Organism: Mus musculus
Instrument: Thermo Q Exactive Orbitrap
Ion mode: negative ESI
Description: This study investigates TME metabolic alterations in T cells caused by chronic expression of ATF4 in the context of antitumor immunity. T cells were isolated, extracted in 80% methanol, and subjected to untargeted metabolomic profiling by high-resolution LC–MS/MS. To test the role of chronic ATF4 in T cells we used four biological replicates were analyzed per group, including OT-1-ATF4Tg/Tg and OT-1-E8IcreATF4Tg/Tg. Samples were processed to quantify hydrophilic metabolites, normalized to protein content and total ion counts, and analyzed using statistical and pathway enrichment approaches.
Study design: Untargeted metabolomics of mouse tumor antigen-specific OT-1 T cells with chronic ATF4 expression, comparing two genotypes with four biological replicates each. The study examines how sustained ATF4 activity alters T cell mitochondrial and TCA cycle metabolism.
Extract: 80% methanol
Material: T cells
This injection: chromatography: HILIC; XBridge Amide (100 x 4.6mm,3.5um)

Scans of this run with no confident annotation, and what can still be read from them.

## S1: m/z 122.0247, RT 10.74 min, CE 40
strong (>30%): 78.035 [C5H4N- (CO2 lost)]
medium (5-30%): 122.025 [C6H4NO2- (precursor)]
weak (<5%): 52.933
Result: Likely formula C6H5NO2 ([M-H]-, ion C6H4NO2-). A better scan would help confirm this.
Candidates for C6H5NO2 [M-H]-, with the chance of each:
  0.37 nicotinic acid, O=C(O)c1cccnc1
  0.07 Isonicotinic acid, O=C(O)c1ccncc1
  0.56 none of these

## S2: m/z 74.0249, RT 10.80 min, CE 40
strong (>30%): 74.025 [C2H4NO2- (precursor)]
weak (<5%): 56.064 57.993 [CNO2- (CH4 lost)]
Result: Best ion formula, uncertain: C2H4NO2-. Class: Carboxylic acids and derivatives. A better scan would help confirm this.
Candidates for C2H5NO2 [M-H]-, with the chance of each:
  0.31 Acetohydroxamic acid, CC(=O)NO
  0.69 none of these

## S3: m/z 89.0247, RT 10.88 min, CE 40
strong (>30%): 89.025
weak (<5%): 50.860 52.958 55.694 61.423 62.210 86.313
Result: Ion formula C3H5O3-; adduct and structure open. Possibly formed in the source.

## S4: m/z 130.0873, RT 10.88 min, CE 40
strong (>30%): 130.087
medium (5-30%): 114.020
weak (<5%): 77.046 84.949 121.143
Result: Ion formula C6H12NO2-; adduct and structure open.

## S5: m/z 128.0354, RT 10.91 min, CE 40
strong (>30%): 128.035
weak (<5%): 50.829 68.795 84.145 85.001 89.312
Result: Best ion formula, uncertain: C5H6NO3-. A better scan would help confirm this.

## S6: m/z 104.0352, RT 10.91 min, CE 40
strong (>30%): 72.009 [C2H2NO2- (CH4O lost)] 74.025 [C2H4NO2- glycinate] 104.035 [C3H6NO3- (precursor)]
weak (<5%): 83.765
Result: Likely SERINE, NC(CO)C(=O)O (C3H7NO3, [M-H]-).
Candidates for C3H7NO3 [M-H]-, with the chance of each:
  0.89 SERINE, NC(CO)C(=O)O
  0.11 none of these

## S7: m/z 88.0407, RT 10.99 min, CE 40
strong (>30%): 88.041 [C3H6NO2- (precursor)]
medium (5-30%): 71.014 [C3H3O2- (NH3 lost)]
weak (<5%): 59.014 [C2H3O2- (CH3N lost)] 69.079
Result: Likely formula C3H7NO2 ([M-H]-, ion C3H6NO2-).
Candidates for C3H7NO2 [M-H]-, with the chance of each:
  0.06 Alanine, CC(N)C(=O)O
  0.06 3-amino-2-hydroxypropanal, NCC(O)C=O (in silico)
  0.05 2-aminoprop-1-ene-1,1-diol, CC(N)=C(O)O
  0.03 beta-Alanine, NCCC(=O)O
  0.80 none of these

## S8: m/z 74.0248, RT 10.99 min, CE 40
strong (>30%): 74.025 [C2H4NO2- (precursor)]
weak (<5%): 51.185 57.993 [CNO2- (CH4 lost)] 59.535
Result: Best ion formula, uncertain: C2H4NO2-. Class: Carboxylic acids and derivatives. A better scan would help confirm this.
Candidates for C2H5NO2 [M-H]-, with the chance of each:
  0.31 Acetohydroxamic acid, CC(=O)NO
  0.69 none of these

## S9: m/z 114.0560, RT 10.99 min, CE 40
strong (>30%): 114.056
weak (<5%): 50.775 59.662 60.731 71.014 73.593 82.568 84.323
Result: Ion formula C5H8NO2-; adduct and structure open. A better scan would help confirm this.

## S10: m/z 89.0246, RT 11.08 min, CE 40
strong (>30%): 89.025 [C3H5O3- (precursor)]
weak (<5%): 51.172 71.014 [C3H3O2- (H2O lost)]
Result: Ion formula C3H5O3-; adduct and structure open. Possibly formed in the source.

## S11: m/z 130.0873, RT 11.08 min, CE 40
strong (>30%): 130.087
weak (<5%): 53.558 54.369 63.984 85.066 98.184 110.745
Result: Best ion formula, uncertain: C6H12NO2-. A better scan would help confirm this.

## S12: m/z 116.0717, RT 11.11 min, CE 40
strong (>30%): 116.072 [C5H10NO2- (precursor)]
medium (5-30%): 74.025 [C2H4NO2- (C3H6 lost)]
weak (<5%): 53.746 57.884 73.030 [C3H5O2- (C2H5N lost)]
Result: Ion formula C5H10NO2-; adduct and structure open. Class: Carboxylic acids and derivatives.

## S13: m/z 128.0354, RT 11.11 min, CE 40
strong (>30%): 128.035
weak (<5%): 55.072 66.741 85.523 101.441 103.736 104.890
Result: Ion formula C5H6NO3-; adduct and structure open. A better scan would help confirm this.

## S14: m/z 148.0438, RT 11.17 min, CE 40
strong (>30%): 70.030 [C3H4NO- (C2H6OS lost)] 120.067
medium (5-30%): 72.046 [C3H6NO- (C2H4OS lost)] 86.025 [C3H4NO2- (C2H6S lost)] 88.041 [C3H6NO2- (C2H4S lost)] 100.040 [C4H6NO2- (CH4S lost)] 130.051 148.044 [C5H10NO2S- (precursor)]
weak (<5%): 97.017
Result: Ion formula C5H10NO2S-; adduct and structure open.

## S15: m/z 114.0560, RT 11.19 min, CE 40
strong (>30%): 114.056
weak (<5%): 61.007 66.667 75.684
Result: Ion formula C5H8NO2-; adduct and structure open. A better scan would help confirm this.

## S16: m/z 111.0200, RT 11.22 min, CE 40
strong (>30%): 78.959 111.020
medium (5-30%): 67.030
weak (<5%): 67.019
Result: Ion formula C4H3N2O2-; adduct and structure open. Much of the strong signal is not assigned to this ion.

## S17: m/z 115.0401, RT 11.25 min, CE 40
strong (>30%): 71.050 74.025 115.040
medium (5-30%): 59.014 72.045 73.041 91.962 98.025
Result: Likely formula C5H8O3 ([M-H]-, ion C5H7O3-). Much of the strong signal is not assigned to this ion.

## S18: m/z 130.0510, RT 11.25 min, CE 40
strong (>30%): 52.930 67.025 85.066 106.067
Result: Best ion formula, uncertain: C5H8NO3-. The spectrum may be mixed.

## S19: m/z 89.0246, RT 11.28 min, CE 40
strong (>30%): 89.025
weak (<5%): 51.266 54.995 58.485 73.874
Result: Ion formula C3H5O3-; adduct and structure open. Possibly formed in the source.

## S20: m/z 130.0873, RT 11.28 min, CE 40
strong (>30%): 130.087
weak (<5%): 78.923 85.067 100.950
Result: Ion formula C6H12NO2-; adduct and structure open.

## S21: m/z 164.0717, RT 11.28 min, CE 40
strong (>30%): 72.009 [C2H2NO2- (C7H8 lost)] 103.055 [C8H7- (CH3NO2 lost)] 147.045 [C9H7O2- (NH3 lost)] 164.072 [C9H10NO2- (precursor)]
weak (<5%): 91.055 [C7H7- from *Cc1ccccc1]
Result: Likely Phenylalanine, NC(Cc1ccccc1)C(=O)O (C9H11NO2, [M-H]-).
Candidates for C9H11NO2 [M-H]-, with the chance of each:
  0.74 Phenylalanine, NC(Cc1ccccc1)C(=O)O
  0.26 none of these

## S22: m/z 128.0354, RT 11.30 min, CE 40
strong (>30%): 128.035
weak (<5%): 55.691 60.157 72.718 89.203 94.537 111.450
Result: Best ion formula, uncertain: C5H6NO3-. Possibly formed in the source.

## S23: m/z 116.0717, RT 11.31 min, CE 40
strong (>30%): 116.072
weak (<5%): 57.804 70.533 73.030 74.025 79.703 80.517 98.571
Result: Ion formula C5H10NO2-; adduct and structure open.

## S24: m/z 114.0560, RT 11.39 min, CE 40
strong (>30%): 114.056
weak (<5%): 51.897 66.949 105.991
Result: Best ion formula, uncertain: C5H8NO2-.

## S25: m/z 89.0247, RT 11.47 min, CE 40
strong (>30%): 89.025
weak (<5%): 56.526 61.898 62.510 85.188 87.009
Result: Ion formula C3H5O3-; adduct and structure open. Possibly formed in the source.

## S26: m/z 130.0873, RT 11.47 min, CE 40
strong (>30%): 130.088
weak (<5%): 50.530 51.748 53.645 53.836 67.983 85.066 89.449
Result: Ion formula C6H12NO2-; adduct and structure open. A better scan would help confirm this.

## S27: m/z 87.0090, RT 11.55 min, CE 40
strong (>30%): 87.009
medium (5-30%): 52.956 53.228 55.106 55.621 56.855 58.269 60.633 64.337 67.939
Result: Best ion formula, uncertain: C3H3O3-. Possibly formed in the source.

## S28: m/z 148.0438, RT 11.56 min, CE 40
strong (>30%): 70.030 [C3H4NO- (C2H6OS lost)] 120.067
medium (5-30%): 72.046 [C3H6NO- (C2H4OS lost)] 86.025 [C3H4NO2- (C2H6S lost)] 88.041 [C3H6NO2- (C2H4S lost)] 89.025 100.040 [C4H6NO2- (CH4S lost)] 130.051
weak (<5%): 57.035 59.014 62.005 82.076 98.025 [C4H4NO2- (CH6S lost)] 148.044 [C5H10NO2S- (precursor)]
Result: Ion formula C5H10NO2S-; adduct and structure open. The spectrum may be mixed.

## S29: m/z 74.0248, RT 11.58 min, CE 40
strong (>30%): 74.025 [C2H4NO2- (precursor)]
weak (<5%): 55.141 57.993 [CNO2- (CH4 lost)]
Result: [M-H]- of C2H5NO2; best candidate, uncertain: Acetohydroxamic acid, CC(=O)NO. A better scan would help confirm this.
Candidates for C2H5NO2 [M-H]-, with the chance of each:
  0.69 Acetohydroxamic acid, CC(=O)NO
  0.03 Glycine, NCC(=O)O
  0.28 none of these
